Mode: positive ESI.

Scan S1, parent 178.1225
strong (>30%): 91.054 [C7H7+ (C4H9NO lost)] 119.049 [C8H7O+ (C3H9N lost)] 178.123 [C11H16NO+ (precursor)]
What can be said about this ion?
Ion formula C11H16NO+; adduct and structure open. RT 15.5 min.
Candidates for C11H16NO [M]+, with the chance of each: trimethyl(phenacyl)azanium, C[N+](C)(C)CC(=O)c1ccccc1 (28%); (2-formylphenyl)methyl-trimethylazanium, C[N+](C)(C)Cc1ccccc1C=O (18%); [(E)-2-(4-hydroxyphenyl)ethenyl]-trimethylazanium, C[N+](C)(C)C=Cc1ccc(O)cc1 (13%); trimethyl-(4-methylbenzoyl)azanium, Cc1ccc(C(=O)[N+](C)(C)C)cc1 (5%); not listed (36%)

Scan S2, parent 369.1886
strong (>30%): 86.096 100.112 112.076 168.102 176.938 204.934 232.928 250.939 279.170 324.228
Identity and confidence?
Small ions: 100.112 C6H14N+, 86.096 C5H12N+. Often a marker: 86.096 (leucine or isoleucine immonium); isomers are possible. RT 15.5 min.

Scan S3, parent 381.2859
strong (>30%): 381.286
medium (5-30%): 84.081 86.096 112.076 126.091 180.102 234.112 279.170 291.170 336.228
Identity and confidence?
Candidate ion formulas, none certain: C20H37N4O3+ (score 0.12, explains 79%). Mass differences fit C2H7N to 336.228. Small ions: 112.076 C6H10NO+, 86.096 C5H12N+, 84.081 C5H10N+. Often a marker: 86.096 (leucine or isoleucine immonium), 84.081 (lysine or pipecolate immonium); isomers are possible. RT 15.5 min.

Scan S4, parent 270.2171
strong (>30%): 225.160 [C12H21N2O2+ (C2H7N lost)] 270.217 [C14H28N3O2+ (precursor)]
medium (5-30%): 84.960 98.060 [C5H8NO+] 126.091 [C7H12NO+] 140.107 [C8H14NO+] 168.102 [C9H14NO2+] 207.149 [C12H19N2O+ (C2H9NO lost)] 209.924 265.914
What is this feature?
Ion C14H28N3O2+, likely [M+H]+ of C14H27N3O2; structure open. RT 15.5 min.

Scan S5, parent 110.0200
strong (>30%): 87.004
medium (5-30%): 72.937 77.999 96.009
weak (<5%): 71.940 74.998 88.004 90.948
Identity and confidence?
Likely magnesium adduct ion: MgC2H4N3O+. RT 15.5 min.

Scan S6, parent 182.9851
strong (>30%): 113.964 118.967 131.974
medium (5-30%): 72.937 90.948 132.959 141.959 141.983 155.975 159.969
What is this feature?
Likely inorganic or metal-containing ion. RT 15.5 min.

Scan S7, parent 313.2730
strong (>30%): 313.273 [C19H37O3+ (precursor)]
medium (5-30%): 71.086 [C5H11+] 81.070 [C6H9+] 83.086 [C6H11+] 85.101 [C6H13+] 95.086 [C7H11+] 97.101 [C7H13+] 109.101 [C8H13+] 251.070 257.247 [C16H33O2+ (C3H4O lost)]
What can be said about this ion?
Probably MG 16:0, C19H38O4, as [M+H-H2O]+. RT 15.5 min.

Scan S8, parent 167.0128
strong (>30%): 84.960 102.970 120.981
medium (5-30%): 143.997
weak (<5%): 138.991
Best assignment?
Likely inorganic or metal-containing ion. RT 15.5 min.

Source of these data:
Acquired on: Q Exactive
This injection: run type: pooled QC; method: Scherzo column, positive ESI, Q Exactive
Study: Tomato Endophyte Positive Mode
Accession: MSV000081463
